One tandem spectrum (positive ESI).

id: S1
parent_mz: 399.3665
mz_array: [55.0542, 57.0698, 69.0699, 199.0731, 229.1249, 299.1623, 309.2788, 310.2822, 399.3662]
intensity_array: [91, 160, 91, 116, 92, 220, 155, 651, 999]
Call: Composition C24H48NO3+; not identified further. The selected precursor is its M+1 isotope peak. Collision energy 30.
